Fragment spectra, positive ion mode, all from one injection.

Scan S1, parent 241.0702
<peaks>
(107.049,1000) C7H7O+
(108.052,47)
(133.065,392) C9H9O+
(161.059,661) C10H9O2+ loss of CH4O4
(177.055,119) C10H9O3+ loss of CH2O2 + H2O
(187.039,64) C11H7O3+ loss of 3 H2O
(205.049,101) C11H9O4+ loss of 2 H2O
</peaks>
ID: Tentatively Eucomic acid, O=C(O)CC(O)(Cc1ccc(O)cc1)C(=O)O (C11H12O6, [M+H]+). Elutes at 7.2 min.
Ranked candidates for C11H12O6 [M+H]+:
- Eucomic acid, O=C(O)CC(O)(Cc1ccc(O)cc1)C(=O)O, p=0.62
- 2-hydroxy-2-[2-(4-hydroxyphenyl)ethyl]propanedioic acid, O=C(O)C(O)(CCc1ccc(O)cc1)C(=O)O, p=0.04
- O=C(O)C(Cc1ccc(O)c(CO)c1)C(=O)O, p=0.03
- other, p=0.31

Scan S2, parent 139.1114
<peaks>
(65.039,410) C5H5+ loss of C4H10O
(81.070,146) C6H9+ loss of C3H6O
(83.049,295) C5H7O+ loss of C4H8
(93.033,470)
(93.070,239) C7H9+ loss of C2H6O
(97.065,151) C6H9O+ loss of C3H6
(111.044,1000)
(121.028,181)
(121.101,224) C9H13+ loss of H2O
(139.111,439) precursor
</peaks>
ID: The ion is C9H15O+. Elutes at 7.2 min.

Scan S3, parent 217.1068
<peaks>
(69.070,115) C5H9+
(83.049,245) C5H7O+
(101.060,121) C5H9O2+
(111.044,499) C6H7O2+
(111.116,68) C8H15+
(155.070,1000) C8H11O3+ loss of C2H6O2
(173.081,896) C8H13O4+ loss of C2H4O
(181.049,109)
(199.096,70) C10H15O4+ loss of H2O
(217.107,571) precursor
</peaks>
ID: Tentatively Lactone G (AA-DEG), O=C1CCCCC(=O)OCCOCCO1 (C10H16O5, [M+H]+). Elutes at 7.2 min.
Ranked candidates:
- Lactone G (AA-DEG), O=C1CCCCC(=O)OCCOCCO1 as [M+H]+, p=0.66
- bis(2-hydroxyethyl) hexanedioate, O=C(CCCCC(=O)OCCO)OCCO as [M+H-H2O]+, p=0.07
- 6-[2-(2-hydroxyethoxy)ethoxy]-6-oxohexanoic acid, O=C(O)CCCCC(=O)OCCOCCO as [M+H-H2O]+, p=0.06
- other, p=0.21

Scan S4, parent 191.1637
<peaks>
(57.070,184) C4H9+
(59.049,1000) C3H7O+
(101.060,41) C5H9O2+ loss of C5H14O
(105.963,101)
(118.018,50)
(126.015,56)
(149.023,45)
</peaks>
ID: Ion C10H23O3+, likely [M+H]+ of C10H22O3; structure open. Class: Organooxygen compounds. Elutes at 7.2 min.
Ranked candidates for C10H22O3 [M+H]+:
- 1-(1-butoxypropan-2-yloxy)propan-2-ol, CCCCOCC(C)OCC(C)O, p=0.20
- 2-(2-butoxypropoxy)propan-1-ol, CCCCOC(C)COC(C)CO, p=0.04
- other, p=0.76

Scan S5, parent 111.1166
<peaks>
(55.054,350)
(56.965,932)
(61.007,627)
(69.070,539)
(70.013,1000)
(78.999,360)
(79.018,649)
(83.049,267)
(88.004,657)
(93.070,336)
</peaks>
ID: Ion formula probably C8H15+. May be an in-source fragment. Much of the strong signal is not assigned to this ion. Elutes at 7.2 min.

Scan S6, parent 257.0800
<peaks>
(107.049,777) C7H7O+
(133.065,112) C9H9O+
(161.059,784) C10H9O2+ loss of C3H5NaO2
(177.054,551) C10H9O3+ loss of C3H5NaO
(195.065,188)
(205.049,1000)
(223.060,73)
</peaks>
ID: Ion C13H14NaO4+, likely [M+Na]+ of C13H14O4; structure open. Another ion of the same compound would help confirm this. Elutes at 7.3 min.

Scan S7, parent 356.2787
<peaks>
(75.026,172)
(118.078,171)
(159.080,72) C11H11O+
(161.096,1000) C11H13O+
(176.119,315)
(177.091,413) C11H13O2+
(249.185,860)
(250.188,76)
</peaks>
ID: Tentatively 1,4-bis(2-tert-butylperoxypropan-2-yl)benzene, CC(C)(C)OOC(C)(C)c1ccc(C(C)(C)OOC(C)(C)C)cc1 (C20H34O4, [M+NH4]+). Elutes at 7.3 min.
Ranked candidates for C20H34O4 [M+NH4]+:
- 1,4-bis(2-tert-butylperoxypropan-2-yl)benzene, CC(C)(C)OOC(C)(C)c1ccc(C(C)(C)OOC(C)(C)C)cc1, p=0.57
- other, p=0.43

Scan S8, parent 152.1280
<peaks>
(59.049,167) C3H7O+ loss of C3H11NO2
(73.065,1000) C4H9O+ loss of C2H9NO2
(89.060,603) C4H9O2+ loss of C2H9NO
(93.033,76)
(93.070,84)
(107.085,78)
(111.044,77)
(117.091,200) C6H13O2+ loss of H2O + NH3
(125.060,137)
(135.101,386) C6H15O3+ loss of NH3
</peaks>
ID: Tentatively 2-(2-Ethoxyethoxy)ethanol, CCOCCOCCO (C6H14O3, [M+NH4]+). Elutes at 7.3 min.
Ranked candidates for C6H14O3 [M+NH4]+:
- 2-(2-Ethoxyethoxy)ethanol, CCOCCOCCO, p=0.50
- other, p=0.50

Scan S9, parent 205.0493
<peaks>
(105.070,83) C8H9+ loss of C3O4
(133.065,945) C9H9O+ loss of C2O3
(134.068,61)
(143.049,60) C10H7O+ loss of CH2O3
(159.044,68) C10H7O2+ loss of CH2O2
(161.060,1000) C10H9O2+ loss of CO2
(162.063,53)
(177.054,77) C10H9O3+ loss of CO
(187.039,177) C11H7O3+ loss of H2O
(205.050,77) precursor
</peaks>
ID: Ion formula probably C11H9O4+. This scan alone may not settle the call. Elutes at 7.3 min.

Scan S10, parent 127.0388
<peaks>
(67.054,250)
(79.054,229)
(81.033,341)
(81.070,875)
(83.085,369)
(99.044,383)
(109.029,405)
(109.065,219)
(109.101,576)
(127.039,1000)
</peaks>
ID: Ion formula probably C6H7O3+. Elutes at 7.3 min.

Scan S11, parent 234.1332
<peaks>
(100.112,43)
(111.044,238) C6H7O2+
(155.070,421) C8H11O3+ loss of C2H9NO2
(173.081,510) C8H13O4+ loss of C2H7NO
(199.097,107) C10H15O4+ loss of H2O + NH3
(217.107,1000) C10H17O5+ loss of NH3
</peaks>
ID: Likely Lactone G (AA-DEG), O=C1CCCCC(=O)OCCOCCO1 (C10H16O5, [M+NH4]+). Elutes at 7.3 min.
Ranked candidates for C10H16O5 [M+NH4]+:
- Lactone G (AA-DEG), O=C1CCCCC(=O)OCCOCCO1, p=0.84
- other, p=0.16

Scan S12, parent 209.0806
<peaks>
(59.049,214) C3H7O+
(84.959,232)
(107.049,220) C7H7O+
(113.964,1000)
(121.065,239) C8H9O+ loss of C3H4O3
(149.060,550) C9H9O2+ loss of C2H4O2
(151.075,274) C9H11O2+ loss of C2H2O2
(177.055,580) C10H9O3+ loss of CH4O
(191.070,196) C11H11O3+ loss of H2O
(209.081,174) precursor
</peaks>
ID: The ion is C11H13O4+. May be an in-source fragment. Elutes at 7.3 min.

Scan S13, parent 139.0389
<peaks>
(56.965,377)
(65.039,377) C5H5+ loss of C2H2O3
(81.070,139)
(83.049,337) C5H7O+ loss of C2O2
(93.033,352) C6H5O+ loss of CH2O2
(93.070,210)
(98.961,202)
(111.044,1000) C6H7O2+ loss of CO
(121.101,230)
(139.039,381) precursor
</peaks>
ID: Tentatively 3,4-Dihydroxybenzaldehyde, O=Cc1ccc(O)c(O)c1 (C7H6O3, [M+H]+). Elutes at 7.3 min.
Ranked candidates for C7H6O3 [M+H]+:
- 3,4-Dihydroxybenzaldehyde, O=Cc1ccc(O)c(O)c1, p=0.60
- 2,3-Dihydroxybenzaldehyde, O=Cc1cccc(O)c1O, p=0.06
- 2,5-Dihydroxybenzaldehyde, O=Cc1cc(O)ccc1O, p=0.04
- other, p=0.30

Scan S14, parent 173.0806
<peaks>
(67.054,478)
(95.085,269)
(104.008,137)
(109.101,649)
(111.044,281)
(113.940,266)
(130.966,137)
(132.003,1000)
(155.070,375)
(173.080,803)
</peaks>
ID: Ion formula probably C8H13O4+. This scan alone may not settle the call. Elutes at 7.3 min.

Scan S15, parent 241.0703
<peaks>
(107.049,1000) C7H7O+
(133.065,357) C9H9O+
(161.060,672) C10H9O2+ loss of CH4O4
(162.062,50)
(177.054,141) C10H9O3+ loss of CH2O2 + H2O
(187.039,87) C11H7O3+ loss of 3 H2O
(205.049,117) C11H9O4+ loss of 2 H2O
</peaks>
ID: Tentatively Eucomic acid, O=C(O)CC(O)(Cc1ccc(O)cc1)C(=O)O (C11H12O6, [M+H]+). Elutes at 7.3 min.
Ranked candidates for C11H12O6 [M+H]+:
- Eucomic acid, O=C(O)CC(O)(Cc1ccc(O)cc1)C(=O)O, p=0.62
- 2-hydroxy-2-[2-(4-hydroxyphenyl)ethyl]propanedioic acid, O=C(O)C(O)(CCc1ccc(O)cc1)C(=O)O, p=0.04
- O=C(O)C(Cc1ccc(O)c(CO)c1)C(=O)O, p=0.03
- other, p=0.31

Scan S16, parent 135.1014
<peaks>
(59.049,44) C3H7O+ loss of C3H8O2
(73.065,1000) C4H9O+ loss of C2H6O2
(74.068,52)
(89.060,245) C4H9O2+ loss of C2H6O
(118.032,44)
</peaks>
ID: Likely 2-(2-Ethoxyethoxy)ethanol, CCOCCOCCO (C6H14O3, [M+H]+). Elutes at 7.3 min.
Ranked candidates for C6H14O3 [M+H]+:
- 2-(2-Ethoxyethoxy)ethanol, CCOCCOCCO, p=0.80
- other, p=0.20

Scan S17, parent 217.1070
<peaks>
(69.070,129) C5H9+
(83.049,215) C5H7O+
(101.060,120) C5H9O2+
(111.044,494) C6H7O2+
(111.116,80) C8H15+
(155.070,1000) C8H11O3+ loss of C2H6O2
(156.073,53)
(173.081,865) C8H13O4+ loss of C2H4O
(199.096,69) C10H15O4+ loss of H2O
(217.106,560) precursor
</peaks>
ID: Tentatively Lactone G (AA-DEG), O=C1CCCCC(=O)OCCOCCO1 (C10H16O5, [M+H]+). Elutes at 7.4 min.
Ranked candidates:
- Lactone G (AA-DEG), O=C1CCCCC(=O)OCCOCCO1 as [M+H]+, p=0.66
- bis(2-hydroxyethyl) hexanedioate, O=C(CCCCC(=O)OCCO)OCCO as [M+H-H2O]+, p=0.07
- 6-[2-(2-hydroxyethoxy)ethoxy]-6-oxohexanoic acid, O=C(O)CCCCC(=O)OCCOCCO as [M+H-H2O]+, p=0.06
- other, p=0.21

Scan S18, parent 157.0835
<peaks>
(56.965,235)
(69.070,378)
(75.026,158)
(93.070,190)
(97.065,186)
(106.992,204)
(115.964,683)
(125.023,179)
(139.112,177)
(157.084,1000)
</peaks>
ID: Ion formula probably C6H14NaO3+. Another ion of the same compound would help confirm this. Much of the strong signal is not assigned to this ion. Elutes at 7.4 min.

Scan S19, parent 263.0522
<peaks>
(133.065,543) C9H9O+
(161.060,1000) C10H9O2+
(177.054,326) C10H9O3+ loss of CH3NaO3
(187.039,55) C11H7O3+ loss of H5NaO3
(191.034,151) C10H7O4+ loss of CH5NaO2
(199.039,127)
(205.049,550)
(217.049,143) C10H10NaO4+ loss of CH2O2
(223.006,65)
(263.052,827) precursor
</peaks>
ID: Ion formula probably C11H12NaO6+. Another ion of the same compound would help confirm this. Elutes at 7.4 min.

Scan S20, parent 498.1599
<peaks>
(107.049,434) C7H7O+
(133.065,45) C9H9O+
(161.060,428) C10H9O2+
(177.055,529) C10H9O3+
(195.065,232) C10H11O4+
(205.050,1000) C11H9O4+
(206.053,44)
(223.060,205) C11H11O5+
</peaks>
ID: Tentatively Eucomic acid, O=C(O)CC(O)(Cc1ccc(O)cc1)C(=O)O (C11H12O6, [2M+NH4]+). Another ion of the same compound would help confirm this. Elutes at 7.4 min.

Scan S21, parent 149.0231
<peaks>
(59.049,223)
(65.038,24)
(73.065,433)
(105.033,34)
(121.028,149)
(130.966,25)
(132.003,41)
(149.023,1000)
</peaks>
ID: Ion formula probably C8H5O3+. This scan alone may not settle the call. Elutes at 7.4 min.

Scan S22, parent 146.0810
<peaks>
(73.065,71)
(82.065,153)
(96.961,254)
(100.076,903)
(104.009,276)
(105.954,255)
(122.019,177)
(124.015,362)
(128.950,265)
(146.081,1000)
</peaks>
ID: Ion C6H12NO3+, likely [M+H]+ of C6H11NO3; structure open. Elutes at 7.5 min.

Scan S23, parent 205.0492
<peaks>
(105.070,102) C8H9+ loss of C3O4
(133.065,943) C9H9O+ loss of C2O3
(143.050,57) C10H7O+ loss of CH2O3
(149.023,133) C8H5O3+ loss of C3H4O
(159.044,67) C10H7O2+ loss of CH2O2
(161.059,1000) C10H9O2+ loss of CO2
(162.063,63)
(177.054,89) C10H9O3+ loss of CO
(187.039,191) C11H7O3+ loss of H2O
(205.049,92) precursor
</peaks>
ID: Ion C11H9O4+, likely [M+H]+ of C11H8O4; structure open. Elutes at 7.5 min.

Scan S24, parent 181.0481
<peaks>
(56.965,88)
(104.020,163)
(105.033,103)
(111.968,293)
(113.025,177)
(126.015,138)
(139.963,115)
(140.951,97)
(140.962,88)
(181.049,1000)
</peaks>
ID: Ion C9H9O4+, likely [M+H]+ of C9H8O4; structure open. Elutes at 7.5 min.

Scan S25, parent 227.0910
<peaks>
(73.028,163) C3H5O2+
(95.049,62) C6H7O+
(123.044,119) C7H7O2+
(140.047,602)
(145.930,53)
(155.070,678) C8H11O3+ loss of C3H4O2
(181.049,1000) C9H9O4+ loss of C2H6O
(182.053,59)
(209.081,314) C11H13O4+ loss of H2O
(227.091,69) precursor
</peaks>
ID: Likely COc1cc(C(=O)CCO)cc(OC)c1O (C11H14O5, [M+H]+). Elutes at 7.5 min.
Ranked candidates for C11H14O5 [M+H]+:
- COc1cc(C(=O)CCO)cc(OC)c1O, p=0.73
- other, p=0.27

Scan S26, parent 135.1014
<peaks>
(73.065,1000) C4H9O+ loss of C2H6O2
(74.068,41)
(89.060,201) C4H9O2+ loss of C2H6O
(118.032,64)
</peaks>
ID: Likely 2-(2-Ethoxyethoxy)ethanol, CCOCCOCCO (C6H14O3, [M+H]+). Class: Organooxygen compounds. Elutes at 7.5 min.
Ranked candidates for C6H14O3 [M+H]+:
- 2-(2-Ethoxyethoxy)ethanol, CCOCCOCCO, p=0.80
- other, p=0.20

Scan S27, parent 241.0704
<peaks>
(107.049,1000) C7H7O+
(108.052,40)
(133.065,359) C9H9O+
(161.059,681) C10H9O2+ loss of CH4O4
(162.062,44)
(177.054,149) C10H9O3+ loss of CH2O2 + H2O
(187.038,41) C11H7O3+ loss of 3 H2O
(195.064,48) C10H11O4+ loss of CH2O2
(205.050,100) C11H9O4+ loss of 2 H2O
</peaks>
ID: Tentatively Eucomic acid, O=C(O)CC(O)(Cc1ccc(O)cc1)C(=O)O (C11H12O6, [M+H]+). Elutes at 7.5 min.
Ranked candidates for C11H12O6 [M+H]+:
- Eucomic acid, O=C(O)CC(O)(Cc1ccc(O)cc1)C(=O)O, p=0.62
- 2-hydroxy-2-[2-(4-hydroxyphenyl)ethyl]propanedioic acid, O=C(O)C(O)(CCc1ccc(O)cc1)C(=O)O, p=0.04
- O=C(O)C(Cc1ccc(O)c(CO)c1)C(=O)O, p=0.03
- other, p=0.31

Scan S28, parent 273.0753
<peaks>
(111.044,231) C6H7O2+
(123.044,640) C7H7O2+
(135.044,1000) C8H7O2+
(139.039,471) C7H7O3+
(163.039,182) C9H7O3+
(177.055,258) C10H9O3+ loss of C5H4O2
(193.050,205) C10H9O4+ loss of C5H4O
(221.045,252) C11H9O5+ loss of C4H4
(229.050,105) C13H9O4+ loss of C2H4O
(273.075,187) precursor
</peaks>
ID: Ion C15H13O5+, likely [M+H]+ of C15H12O5; structure open. Elutes at 7.5 min.

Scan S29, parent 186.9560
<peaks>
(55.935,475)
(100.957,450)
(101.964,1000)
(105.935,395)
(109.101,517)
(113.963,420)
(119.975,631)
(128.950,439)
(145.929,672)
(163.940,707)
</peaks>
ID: Likely inorganic or metal-containing ion. Elutes at 7.6 min.

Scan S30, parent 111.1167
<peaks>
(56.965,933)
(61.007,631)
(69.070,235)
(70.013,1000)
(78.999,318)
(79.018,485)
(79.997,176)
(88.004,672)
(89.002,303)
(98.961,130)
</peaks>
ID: Ion formula probably C8H15+. May be an in-source fragment. Much of the strong signal is not assigned to this ion. Elutes at 7.6 min.

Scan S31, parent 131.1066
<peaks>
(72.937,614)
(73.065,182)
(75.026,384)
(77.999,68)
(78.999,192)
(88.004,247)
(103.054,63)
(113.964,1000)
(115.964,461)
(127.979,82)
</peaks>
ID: Ion C7H15O2+, likely [M+H]+ of C7H14O2; structure open. Much of the strong signal is not assigned to this ion. Elutes at 7.6 min.

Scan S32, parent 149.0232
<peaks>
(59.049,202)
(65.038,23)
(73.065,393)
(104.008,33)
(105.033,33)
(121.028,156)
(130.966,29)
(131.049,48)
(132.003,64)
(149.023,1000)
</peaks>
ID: Ion formula probably C8H5O3+. This scan alone may not settle the call. Elutes at 7.6 min.

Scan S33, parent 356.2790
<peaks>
(118.078,185)
(160.125,96)
(161.096,1000) C11H13O+
(162.099,88)
(176.119,393)
(177.091,459) C11H13O2+
(249.185,892)
(250.189,103)
</peaks>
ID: Tentatively 1,4-bis(2-tert-butylperoxypropan-2-yl)benzene, CC(C)(C)OOC(C)(C)c1ccc(C(C)(C)OOC(C)(C)C)cc1 (C20H34O4, [M+NH4]+). Elutes at 7.6 min.
Ranked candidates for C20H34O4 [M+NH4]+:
- 1,4-bis(2-tert-butylperoxypropan-2-yl)benzene, CC(C)(C)OOC(C)(C)c1ccc(C(C)(C)OOC(C)(C)C)cc1, p=0.57
- other, p=0.43

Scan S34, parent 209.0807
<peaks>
(59.049,459) C3H7O+
(84.960,1000)
(107.049,169) C7H7O+
(113.964,669)
(121.065,396) C8H9O+ loss of C3H4O3
(125.986,227)
(149.059,547) C9H9O2+ loss of C2H4O2
(177.055,600) C10H9O3+ loss of CH4O
(191.070,207) C11H11O3+ loss of H2O
(209.081,190) precursor
</peaks>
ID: The ion is C11H13O4+. May be an in-source fragment. Elutes at 7.7 min.

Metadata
Organisms in the study include: Bacteria, Fungi
Mass spectrometer: Q Exactive Plus
Study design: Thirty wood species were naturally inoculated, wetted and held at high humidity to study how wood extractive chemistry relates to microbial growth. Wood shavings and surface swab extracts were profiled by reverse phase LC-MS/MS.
Sample: material: wood shavings extract; method: reverse phase LC-MS/MS, Q Exactive Plus; extract: 50% methanol soak
Dataset: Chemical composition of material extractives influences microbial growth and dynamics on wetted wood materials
Tags: metabolomics, built environment, wood
